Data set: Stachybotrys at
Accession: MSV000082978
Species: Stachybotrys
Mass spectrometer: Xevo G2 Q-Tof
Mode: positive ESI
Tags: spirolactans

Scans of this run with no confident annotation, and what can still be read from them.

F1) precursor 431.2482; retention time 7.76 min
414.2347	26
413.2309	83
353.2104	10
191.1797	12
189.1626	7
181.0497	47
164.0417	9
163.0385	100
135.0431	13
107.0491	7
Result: [M+H]+ of C25H34O6; probably Stachybotrysin B, CC(=O)OC1CCC2(C)C(CCC(C)C23Cc2c(O)cc(CO)c(C=O)c2O3)C1(C)C or a near isomer.
Assigned peaks: 107.0491: C7H7O+ | 135.0431: C8H7O2+ | 163.0385: C9H7O3+ | 181.0497: C9H9O4+ | 189.1626: C14H21+ | 191.1797: C14H23+ | 353.2104: C23H29O3+ | 413.2309: C25H33O5+
Structure candidates for C25H34O6 [M+H]+, most likely first: 24% Stachybotrysin B, CC(=O)OC1CCC2(C)C(CCC(C)C23Cc2c(O)cc(CO)c(C=O)c2O3)C1(C)C | 6% Myrothecisin C, CC(=O)OC1CC=C2C(CCC(C)C2(C)Cc2c(O)cc(CO)c(C=O)c2O)C1(C)C | 4% Hongoquercin B, CC(=O)OC1CCC2(C)C3Cc4c(cc(C)c(C(=O)O)c4O)OC3(C)CCC2C1(C)C | 3% CC(=O)OC1CCC2(C)C(CCC(C)C23Cc2c(cc(CO)c(C=O)c2O)O3)C1(C)C (in silico) | 63% none of these

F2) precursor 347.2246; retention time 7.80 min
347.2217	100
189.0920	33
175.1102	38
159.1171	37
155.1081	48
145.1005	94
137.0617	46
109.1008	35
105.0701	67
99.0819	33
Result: C21H31O4+; most likely C21H30O4 as [M+H]+. No structure assigned.
Assigned peaks: 105.0701: C8H9+ | 109.1008: C8H13+ | 145.1005: C11H13+ | 159.1171: C12H15+ | 175.1102: C12H15O+ | 347.2217: C21H31O4+ (precursor)

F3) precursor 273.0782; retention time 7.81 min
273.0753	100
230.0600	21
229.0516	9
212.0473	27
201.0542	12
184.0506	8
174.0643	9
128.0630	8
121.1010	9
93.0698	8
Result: C15H13O5+; most likely C15H12O5 as [M+H]+. No structure assigned.

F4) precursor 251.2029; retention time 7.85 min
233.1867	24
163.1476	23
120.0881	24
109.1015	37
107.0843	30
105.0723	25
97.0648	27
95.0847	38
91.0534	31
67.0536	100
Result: The ion is C16H27O2+.

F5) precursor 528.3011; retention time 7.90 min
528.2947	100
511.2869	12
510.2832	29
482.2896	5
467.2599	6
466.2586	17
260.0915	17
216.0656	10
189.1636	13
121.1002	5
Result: Best ion formula, uncertain: C30H42NO7+.
Assigned peaks: 121.1002: C9H13+ | 189.1636: C14H21+ | 216.0656: C12H10NO3+ | 260.0915: C14H14NO4+ | 466.2586: C28H36NO5+ | 482.2896: C29H40NO5+ | 510.2832: C30H40NO6+ | 528.2947: C30H42NO7+ (precursor)

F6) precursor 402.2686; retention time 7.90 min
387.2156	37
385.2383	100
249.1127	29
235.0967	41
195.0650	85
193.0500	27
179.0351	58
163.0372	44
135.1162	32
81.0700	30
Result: Best ion formula, uncertain: C24H36NO4+.
Assigned peaks: 81.0700: C6H9+ | 135.1162: C10H15+ | 193.0500: C10H9O4+ | 195.0650: C10H11O4+ | 235.0967: C13H15O4+ | 249.1127: C14H17O4+ | 385.2383: C24H33O4+

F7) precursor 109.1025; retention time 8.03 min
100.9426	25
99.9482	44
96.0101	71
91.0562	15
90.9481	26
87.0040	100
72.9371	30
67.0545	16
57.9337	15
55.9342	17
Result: Best ion formula, uncertain: C8H13+. May be an in-source fragment. Some main peaks are unassigned, so the spectrum may be mixed.

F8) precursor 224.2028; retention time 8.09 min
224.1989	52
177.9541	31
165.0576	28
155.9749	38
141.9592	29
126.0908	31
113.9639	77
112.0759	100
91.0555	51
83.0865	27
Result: C14H26NO+; most likely C14H25NO as [M+H]+. No structure assigned. Some main peaks are unassigned, so the spectrum may be mixed.

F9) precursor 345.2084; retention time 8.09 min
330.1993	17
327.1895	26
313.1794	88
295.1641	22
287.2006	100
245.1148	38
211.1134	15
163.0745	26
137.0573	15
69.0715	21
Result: The ion is C21H29O4+.

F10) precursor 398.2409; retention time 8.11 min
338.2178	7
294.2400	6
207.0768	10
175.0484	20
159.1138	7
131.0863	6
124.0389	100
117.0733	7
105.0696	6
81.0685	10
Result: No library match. No confident formula. Fragments with one fitting formula: 131.0863 C10H11+, 105.0696 C8H9+.

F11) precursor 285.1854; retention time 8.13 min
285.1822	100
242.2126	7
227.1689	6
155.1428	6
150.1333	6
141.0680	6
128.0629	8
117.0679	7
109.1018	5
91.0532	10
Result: Best ion formula, uncertain: C17H26NaO2+.

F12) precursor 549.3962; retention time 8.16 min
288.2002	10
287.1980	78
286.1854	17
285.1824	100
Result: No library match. Candidate ion formulas, none certain: C29H58O7P+ (score 0.44, explains 93%).

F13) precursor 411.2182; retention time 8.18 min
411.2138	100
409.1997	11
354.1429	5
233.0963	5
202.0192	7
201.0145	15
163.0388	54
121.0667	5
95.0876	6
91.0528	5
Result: Best ion formula, uncertain: C23H32NaO5+.
Assigned peaks: 163.0388: C9H7O3+ | 201.0145: C9H6NaO4+ | 411.2138: C23H32NaO5+ (precursor)

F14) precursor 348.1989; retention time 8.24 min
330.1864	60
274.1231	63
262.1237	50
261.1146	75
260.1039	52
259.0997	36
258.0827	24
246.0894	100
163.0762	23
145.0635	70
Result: Best ion formula, uncertain: C23H26NO2+.
Assigned peaks: 145.0635: C10H9O+ | 246.0894: C17H12NO+ | 259.0997: C18H13NO+• | 261.1146: C18H15NO+• | 262.1237: C18H16NO+ | 274.1231: C19H16NO+ | 330.1864: C23H24NO+

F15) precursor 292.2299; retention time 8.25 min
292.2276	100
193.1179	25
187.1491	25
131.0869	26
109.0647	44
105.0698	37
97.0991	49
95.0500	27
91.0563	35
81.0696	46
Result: The ion is C18H30NO2+.
